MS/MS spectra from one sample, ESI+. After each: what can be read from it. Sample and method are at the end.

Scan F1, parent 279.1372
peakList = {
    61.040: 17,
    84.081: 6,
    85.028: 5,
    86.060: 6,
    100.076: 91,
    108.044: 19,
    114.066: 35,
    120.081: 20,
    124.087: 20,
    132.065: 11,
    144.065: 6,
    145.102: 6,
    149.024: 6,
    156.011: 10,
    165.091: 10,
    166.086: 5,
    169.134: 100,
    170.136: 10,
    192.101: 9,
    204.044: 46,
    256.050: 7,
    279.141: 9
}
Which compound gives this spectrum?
Tentative composition C11H23N2O4S+. Another ion of the same compound would help confirm this. Confidence 0.65. Elutes at 1.7 min.
Assigned peaks: m/z 84.081 C5H10N+; m/z 85.028 C4H5O2+; m/z 86.060 C4H8NO+; m/z 100.076 C5H10NO+; m/z 108.044 C6H6NO+; m/z 120.081 C8H10N+; m/z 132.065 C5H10NO3+; m/z 144.065 C6H10NO3+; m/z 145.102 C11H13+; m/z 149.024 C8H5O3+; m/z 165.091 C10H13O2+; m/z 166.086 C9H12NO2+; m/z 169.134 C9H17N2O+; m/z 192.101 C11H14NO2+ (H9NO2S lost)

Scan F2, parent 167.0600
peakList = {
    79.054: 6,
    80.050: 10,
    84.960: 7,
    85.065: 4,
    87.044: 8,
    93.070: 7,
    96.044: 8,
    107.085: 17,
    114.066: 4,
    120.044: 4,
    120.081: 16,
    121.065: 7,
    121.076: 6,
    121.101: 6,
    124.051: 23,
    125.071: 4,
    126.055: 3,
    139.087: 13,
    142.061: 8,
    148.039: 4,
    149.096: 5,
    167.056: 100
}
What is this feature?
Small ions: 87.044 C4H7O2+, 85.065 C5H9O+. Elutes at 1.7 min.

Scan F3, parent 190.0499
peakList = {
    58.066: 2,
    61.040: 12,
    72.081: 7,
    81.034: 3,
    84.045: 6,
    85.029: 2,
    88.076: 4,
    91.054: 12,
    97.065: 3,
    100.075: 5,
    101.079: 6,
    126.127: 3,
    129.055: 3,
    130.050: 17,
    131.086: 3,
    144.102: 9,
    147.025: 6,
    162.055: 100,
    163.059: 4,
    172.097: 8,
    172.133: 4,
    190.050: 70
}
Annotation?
C10H8NO3+; most likely C10H7NO3 as [M+H]+. No structure assigned. Confidence 0.85. Elutes at 1.7 min.
Candidates for C10H7NO3 [M+H]+, with the chance of each: Kynurenic acid, O=C(O)c1cc(=O)c2ccccc2[nH]1 (0.35); 8-hydroxy-2-quinolinecarboxylic acid, O=C(O)c1ccc2cccc(O)c2n1 (0.04); none of these (0.61)
Assigned peaks: m/z 91.054 C7H7+ (C3HNO3 lost); m/z 162.055 C9H8NO2+ (CO lost); m/z 190.050 C10H8NO3+ precursor

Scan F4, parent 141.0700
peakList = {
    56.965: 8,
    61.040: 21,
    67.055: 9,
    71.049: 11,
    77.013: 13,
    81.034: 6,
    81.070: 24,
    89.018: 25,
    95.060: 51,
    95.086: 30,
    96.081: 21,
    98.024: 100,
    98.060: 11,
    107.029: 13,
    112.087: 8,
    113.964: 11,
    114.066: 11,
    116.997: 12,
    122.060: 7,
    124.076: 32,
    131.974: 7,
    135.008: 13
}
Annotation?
Unknown. Elutes at 1.7 min.

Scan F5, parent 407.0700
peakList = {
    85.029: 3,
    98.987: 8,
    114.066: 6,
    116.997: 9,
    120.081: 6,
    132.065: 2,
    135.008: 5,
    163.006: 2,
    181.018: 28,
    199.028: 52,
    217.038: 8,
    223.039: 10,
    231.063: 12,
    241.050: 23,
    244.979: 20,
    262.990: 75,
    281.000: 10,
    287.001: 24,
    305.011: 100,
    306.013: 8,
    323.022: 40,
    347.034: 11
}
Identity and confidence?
Small ions: 120.081 C8H10N+, 114.066 C4H8N3O+. Elutes at 1.7 min.

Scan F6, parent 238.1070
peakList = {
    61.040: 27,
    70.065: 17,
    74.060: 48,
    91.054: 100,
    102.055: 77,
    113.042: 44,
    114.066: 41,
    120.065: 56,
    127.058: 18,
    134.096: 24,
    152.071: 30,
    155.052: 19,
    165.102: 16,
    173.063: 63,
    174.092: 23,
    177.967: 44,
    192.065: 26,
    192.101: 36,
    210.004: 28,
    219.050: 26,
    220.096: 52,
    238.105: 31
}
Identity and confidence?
Tentatively phenylacetylthreonine, CC(O)C(NC(=O)Cc1ccccc1)C(=O)O or a related isomer (C12H15NO4, [M+H]+). Confidence 0.50. Elutes at 1.7 min.
Candidates for C12H15NO4 [M+H]+, with the chance of each: phenylacetylthreonine, CC(O)C(NC(=O)Cc1ccccc1)C(=O)O (0.20); none of these (0.80)
Assigned peaks: m/z 70.065 C4H8N+; m/z 74.060 C3H8NO+; m/z 91.054 C7H7+; m/z 102.055 C4H8NO2+; m/z 120.065 C4H10NO3+; m/z 134.096 C9H12N+; m/z 152.071 C8H10NO2+ (C4H6O2 lost); m/z 174.092 C11H12NO+ (CH2O2 + H2O lost); m/z 192.065 C10H10NO3+ (C2H6O lost); m/z 192.101 C11H14NO2+ (CH2O2 lost); m/z 220.096 C12H14NO3+ (H2O lost); m/z 238.105 C12H16NO4+ precursor

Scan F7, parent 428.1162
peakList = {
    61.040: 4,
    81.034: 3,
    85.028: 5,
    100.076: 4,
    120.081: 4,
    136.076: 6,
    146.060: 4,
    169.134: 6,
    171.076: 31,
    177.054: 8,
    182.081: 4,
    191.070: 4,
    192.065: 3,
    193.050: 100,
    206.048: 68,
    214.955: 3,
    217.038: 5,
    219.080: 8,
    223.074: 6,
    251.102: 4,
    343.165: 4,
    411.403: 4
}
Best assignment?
Small ions: 171.076 C7H11N2O3+, 169.134 C9H17N2O+, 136.076 C8H10NO+, 85.028 C4H5O2+. Elutes at 1.7 min.

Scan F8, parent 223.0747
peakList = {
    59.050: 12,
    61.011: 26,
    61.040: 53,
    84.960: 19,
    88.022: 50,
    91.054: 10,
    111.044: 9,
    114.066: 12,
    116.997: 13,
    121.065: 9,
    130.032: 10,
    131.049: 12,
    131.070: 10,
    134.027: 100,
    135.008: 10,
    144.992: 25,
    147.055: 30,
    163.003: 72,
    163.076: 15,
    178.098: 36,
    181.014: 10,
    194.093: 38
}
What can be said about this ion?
C7H15N2O4S+; most likely C7H14N2O4S as [M+H]+. No structure assigned. Elutes at 1.7 min.

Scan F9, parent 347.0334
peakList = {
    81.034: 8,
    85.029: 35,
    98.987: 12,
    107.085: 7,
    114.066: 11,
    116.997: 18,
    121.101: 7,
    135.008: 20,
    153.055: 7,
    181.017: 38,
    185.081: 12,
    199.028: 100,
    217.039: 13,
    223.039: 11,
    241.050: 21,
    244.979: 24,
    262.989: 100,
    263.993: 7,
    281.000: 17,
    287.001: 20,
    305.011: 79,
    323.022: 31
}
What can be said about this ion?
Small ions: 121.101 C9H13+, 114.066 C4H8N3O+, 107.085 C8H11+, 85.029 C4H5O2+, 81.034 C5H5O+. Elutes at 1.7 min.

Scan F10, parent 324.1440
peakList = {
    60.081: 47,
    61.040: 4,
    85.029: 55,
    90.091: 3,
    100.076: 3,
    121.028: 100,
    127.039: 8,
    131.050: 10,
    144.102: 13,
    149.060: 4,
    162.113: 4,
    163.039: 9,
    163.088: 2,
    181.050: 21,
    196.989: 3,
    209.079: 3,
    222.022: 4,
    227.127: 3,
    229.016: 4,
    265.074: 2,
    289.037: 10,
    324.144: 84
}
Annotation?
Tentative composition C16H22NO6+. Confidence 0.88. Elutes at 1.8 min.
Assigned peaks: m/z 60.081 C3H10N+; m/z 85.029 C4H5O2+; m/z 121.028 C7H5O2+; m/z 127.039 C6H7O3+; m/z 131.050 C9H7O+; m/z 144.102 C7H14NO2+; m/z 163.039 C9H7O3+; m/z 181.050 C9H9O4+; m/z 324.144 C16H22NO6+ precursor

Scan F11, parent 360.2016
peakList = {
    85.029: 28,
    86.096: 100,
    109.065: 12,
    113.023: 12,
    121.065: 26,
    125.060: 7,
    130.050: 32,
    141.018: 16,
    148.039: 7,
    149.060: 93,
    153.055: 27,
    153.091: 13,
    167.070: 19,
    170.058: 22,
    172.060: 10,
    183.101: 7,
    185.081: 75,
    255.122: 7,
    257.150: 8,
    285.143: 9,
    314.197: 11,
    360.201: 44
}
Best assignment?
The ion is C17H30NO7+. Likely class: Fatty Acyls. A better scan would help confirm this. Confidence 0.92. Elutes at 1.8 min.
Assigned peaks: m/z 85.029 C4H5O2+; m/z 86.096 C5H12N+; m/z 109.065 C7H9O+; m/z 113.023 C5H5O3+; m/z 121.065 C8H9O+; m/z 125.060 C7H9O2+; m/z 130.050 C5H8NO3+; m/z 141.018 C6H5O4+; m/z 148.039 C8H6NO2+; m/z 149.060 C9H9O2+; m/z 153.055 C8H9O3+; m/z 153.091 C9H13O2+; m/z 167.070 C9H11O3+; m/z 170.058 C8H10O4+•; m/z 172.060 C7H10NO4+; m/z 183.101 C10H15O3+; m/z 185.081 C9H13O4+; m/z 255.122 C13H19O5+; m/z 314.197 C16H28NO5+ (CH2O2 lost); m/z 360.201 C17H30NO7+ precursor

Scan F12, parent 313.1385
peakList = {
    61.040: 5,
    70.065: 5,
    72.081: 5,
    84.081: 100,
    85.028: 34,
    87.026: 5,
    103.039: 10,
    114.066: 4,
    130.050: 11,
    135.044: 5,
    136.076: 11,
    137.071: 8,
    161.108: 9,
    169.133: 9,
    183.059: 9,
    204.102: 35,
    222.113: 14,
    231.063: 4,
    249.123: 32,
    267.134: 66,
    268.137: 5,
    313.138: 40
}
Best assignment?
Tentative composition C14H21N2O6+. A better scan would help confirm this. Confidence 0.73. Elutes at 1.8 min.
Assigned peaks: m/z 70.065 C4H8N+; m/z 72.081 C4H10N+; m/z 84.081 C5H10N+; m/z 85.028 C4H5O2+; m/z 103.039 C4H7O3+; m/z 130.050 C5H8NO3+; m/z 135.044 C8H7O2+; m/z 136.076 C8H10NO+; m/z 137.071 C7H9N2O+; m/z 161.108 C10H13N2+; m/z 169.133 C9H17N2O+; m/z 204.102 C12H14NO2+; m/z 222.113 C12H16NO3+ (C2H5NO3 lost); m/z 249.123 C13H17N2O3+ (CH2O2 + H2O lost); m/z 267.134 C13H19N2O4+ (CH2O2 lost); m/z 313.138 C14H21N2O6+ precursor

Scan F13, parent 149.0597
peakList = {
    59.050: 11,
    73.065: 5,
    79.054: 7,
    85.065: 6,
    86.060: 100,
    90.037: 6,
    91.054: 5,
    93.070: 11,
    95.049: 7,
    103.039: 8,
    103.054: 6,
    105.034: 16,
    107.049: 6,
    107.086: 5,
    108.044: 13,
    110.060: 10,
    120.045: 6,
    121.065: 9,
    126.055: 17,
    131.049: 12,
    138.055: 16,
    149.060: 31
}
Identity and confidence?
The ion is C9H9O2+. Much of the strong signal is not assigned to this ion. Elutes at 1.8 min.

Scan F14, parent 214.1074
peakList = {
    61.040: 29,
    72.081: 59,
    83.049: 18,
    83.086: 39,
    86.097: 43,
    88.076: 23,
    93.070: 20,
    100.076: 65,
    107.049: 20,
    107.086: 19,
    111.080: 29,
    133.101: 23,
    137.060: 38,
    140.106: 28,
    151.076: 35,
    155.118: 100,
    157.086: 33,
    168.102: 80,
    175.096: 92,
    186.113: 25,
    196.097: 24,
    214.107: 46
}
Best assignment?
The ion is C10H16NO4+. Confidence 1.00. Elutes at 1.8 min.
Candidates for C10H17NO5 [M+H-H2O]+, with the chance of each: Suberyl glycine, O=C(O)CCCCCCC(=O)NCC(=O)O (0.30); none of these (0.70)
Assigned peaks: m/z 72.081 C4H10N+; m/z 83.049 C5H7O+; m/z 83.086 C6H11+; m/z 86.097 C5H12N+; m/z 88.076 C4H10NO+; m/z 93.070 C7H9+; m/z 100.076 C5H10NO+; m/z 107.049 C7H7O+; m/z 107.086 C8H11+; m/z 111.080 C7H11O+; m/z 137.060 C8H9O2+ (C2H7NO2 lost); m/z 140.106 C8H14NO+ (C2H2O3 lost); m/z 151.076 C9H11O2+ (CH5NO2 lost); m/z 157.086 C8H13O3+ (C2H3NO lost); m/z 168.102 C9H14NO2+ (CH2O2 lost); m/z 175.096 C8H15O4+ (C2HN lost); m/z 186.113 C9H16NO3+ (CO lost); m/z 196.097 C10H14NO3+ (H2O lost); m/z 214.107 C10H16NO4+ precursor

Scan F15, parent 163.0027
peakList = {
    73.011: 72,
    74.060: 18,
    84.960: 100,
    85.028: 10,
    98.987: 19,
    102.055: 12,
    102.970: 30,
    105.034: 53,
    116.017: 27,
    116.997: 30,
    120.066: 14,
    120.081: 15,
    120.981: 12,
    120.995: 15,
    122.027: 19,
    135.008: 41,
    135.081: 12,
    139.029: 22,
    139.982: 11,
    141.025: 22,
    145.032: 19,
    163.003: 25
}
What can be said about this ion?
Likely calcium adduct ion: CaC3H6N3ONa+. Confidence 0.55. Elutes at 1.8 min.

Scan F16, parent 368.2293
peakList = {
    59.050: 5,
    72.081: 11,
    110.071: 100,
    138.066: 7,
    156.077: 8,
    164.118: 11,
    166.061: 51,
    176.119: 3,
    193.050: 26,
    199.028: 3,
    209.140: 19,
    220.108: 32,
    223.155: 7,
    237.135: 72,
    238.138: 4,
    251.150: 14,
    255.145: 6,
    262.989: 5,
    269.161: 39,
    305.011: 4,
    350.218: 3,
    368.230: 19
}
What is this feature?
Tentatively CC(C)CC(NC(=O)C(Cc1cnc[nH]1)NC(=O)C(N)C(C)C)C(=O)O or a related isomer (C17H29N5O4, [M+H]+). Confidence 0.52. Elutes at 1.8 min.
Candidates for C17H29N5O4 [M+H]+, with the chance of each: CCC(C)C(NC(=O)C(Cc1cnc[nH]1)NC(=O)C(N)C(C)C)C(=O)O (0.12); CC(C)CC(NC(=O)C(Cc1cnc[nH]1)NC(=O)C(N)C(C)C)C(=O)O (0.12); none of these (0.76)
Assigned peaks: m/z 59.050 C3H7O+; m/z 72.081 C4H10N+; m/z 110.071 C5H8N3+; m/z 138.066 C6H8N3O+; m/z 156.077 C6H10N3O2+; m/z 164.118 C9H14N3+; m/z 166.061 C7H8N3O2+; m/z 193.050 C10H9O4+; m/z 209.140 C10H17N4O+; m/z 220.108 C11H14N3O2+; m/z 223.155 C11H19N4O+; m/z 237.135 C11H17N4O2+; m/z 251.150 C12H19N4O2+; m/z 255.145 C11H19N4O3+; m/z 269.161 C12H21N4O3+ (C5H9NO lost); m/z 368.230 C17H30N5O4+ precursor

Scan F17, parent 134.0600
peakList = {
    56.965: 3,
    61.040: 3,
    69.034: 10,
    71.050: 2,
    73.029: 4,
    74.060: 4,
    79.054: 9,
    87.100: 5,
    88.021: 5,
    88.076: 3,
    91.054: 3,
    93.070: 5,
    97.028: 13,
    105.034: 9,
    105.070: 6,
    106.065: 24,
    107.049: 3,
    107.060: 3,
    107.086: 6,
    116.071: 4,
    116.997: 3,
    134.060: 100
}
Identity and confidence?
C8H8NO+; most likely C8H7NO as [M+H]+. No structure assigned. Elutes at 1.8 min.

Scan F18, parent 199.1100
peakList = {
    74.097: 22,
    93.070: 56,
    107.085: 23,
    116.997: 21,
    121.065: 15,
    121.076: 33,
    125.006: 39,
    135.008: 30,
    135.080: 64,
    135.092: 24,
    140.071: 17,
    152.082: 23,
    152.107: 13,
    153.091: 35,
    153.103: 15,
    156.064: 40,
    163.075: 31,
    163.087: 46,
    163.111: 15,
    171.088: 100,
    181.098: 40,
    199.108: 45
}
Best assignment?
Small ions: 135.080 C9H11O+, 121.065 C8H9O+, 107.085 C8H11+, 93.070 C7H9+, 74.097 C4H12N+. Elutes at 1.8 min.

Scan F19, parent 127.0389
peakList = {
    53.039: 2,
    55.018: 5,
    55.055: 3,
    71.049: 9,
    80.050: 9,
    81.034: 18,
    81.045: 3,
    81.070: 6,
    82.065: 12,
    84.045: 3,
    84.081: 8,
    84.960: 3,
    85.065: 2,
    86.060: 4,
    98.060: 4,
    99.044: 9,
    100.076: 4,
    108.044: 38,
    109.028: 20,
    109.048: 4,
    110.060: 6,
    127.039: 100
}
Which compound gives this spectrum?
Mass differences fit H2O to 109.028, CO to 99.044, CH2O2 to 81.034. Small ions: 109.028 C6H5O2+, 99.044 C5H7O2+, 81.045 C4H5N2+, 81.034 C5H5O+, 71.049 C4H7O+, 55.055 C4H7+, 55.018 C3H3O+, 53.039 C4H5+. Elutes at 1.8 min.

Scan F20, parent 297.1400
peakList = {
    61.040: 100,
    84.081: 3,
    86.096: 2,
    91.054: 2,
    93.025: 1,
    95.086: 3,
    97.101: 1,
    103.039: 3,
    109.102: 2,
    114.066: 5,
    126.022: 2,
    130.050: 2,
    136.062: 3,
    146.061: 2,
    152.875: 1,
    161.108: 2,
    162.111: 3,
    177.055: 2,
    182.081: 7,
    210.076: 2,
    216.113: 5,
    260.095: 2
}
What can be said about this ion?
Tentative composition C12H22N2NaO5+. Another ion of the same compound would help confirm this. Confidence 0.57. Elutes at 1.8 min.
Assigned peaks: m/z 182.081 C9H12NO3+

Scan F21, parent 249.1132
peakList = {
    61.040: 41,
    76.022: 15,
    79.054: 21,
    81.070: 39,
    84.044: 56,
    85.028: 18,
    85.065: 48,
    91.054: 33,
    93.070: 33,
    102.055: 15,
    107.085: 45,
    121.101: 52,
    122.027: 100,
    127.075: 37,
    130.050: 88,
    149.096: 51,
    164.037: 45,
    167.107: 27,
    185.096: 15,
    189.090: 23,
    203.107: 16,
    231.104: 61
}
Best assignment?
Tentative composition C14H17O4+. The call may need more than this one scan. Confidence 0.57. Elutes at 1.8 min.
Assigned peaks: m/z 79.054 C6H7+; m/z 81.070 C6H9+; m/z 85.028 C4H5O2+; m/z 85.065 C5H9O+; m/z 91.054 C7H7+; m/z 93.070 C7H9+; m/z 107.085 C8H11+; m/z 121.101 C9H13+; m/z 127.075 C7H11O2+; m/z 149.096 C10H13O+; m/z 167.107 C10H15O2+ (C4H2O2 lost); m/z 185.096 C13H13O+ (CH2O2 + H2O lost); m/z 203.107 C13H15O2+ (CH2O2 lost)

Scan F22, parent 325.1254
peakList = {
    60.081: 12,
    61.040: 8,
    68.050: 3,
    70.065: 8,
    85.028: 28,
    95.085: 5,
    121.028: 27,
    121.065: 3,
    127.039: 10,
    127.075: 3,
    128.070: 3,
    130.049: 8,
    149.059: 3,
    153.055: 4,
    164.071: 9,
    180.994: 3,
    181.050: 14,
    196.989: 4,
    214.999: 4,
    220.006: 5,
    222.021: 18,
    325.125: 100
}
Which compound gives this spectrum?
Small ions: 153.055 C8H9O3+, 130.049 C5H8NO3+, 127.039 C6H7O3+, 121.065 C8H9O+, 95.085 C7H11+, 85.028 C4H5O2+, 70.065 C4H8N+, 68.050 C4H6N+, 60.081 C3H10N+. Commonly read as 85.028 (the acylcarnitine marker), 70.065 (proline immonium), though other structures fit. Elutes at 1.8 min.

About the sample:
Organism or sample type: Homo sapiens
Instrument: Q Exactive
Study design: Urine metabolomics of children and adolescents comparing healthy participants with those with type 1 diabetes. Untargeted LC-MS/MS profiling of urine samples, with solvent blanks, washes and standard mixes as controls.
Preparation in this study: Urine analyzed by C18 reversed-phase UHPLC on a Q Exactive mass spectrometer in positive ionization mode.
Method: C18 RP-UHPLC positive mode, Q Exactive
Material: urine
Clinical group: healthy
Data set: SEED Grants - - Urine
Keywords: GNPS, Urine, SEED Grants, Metabolomics
Repository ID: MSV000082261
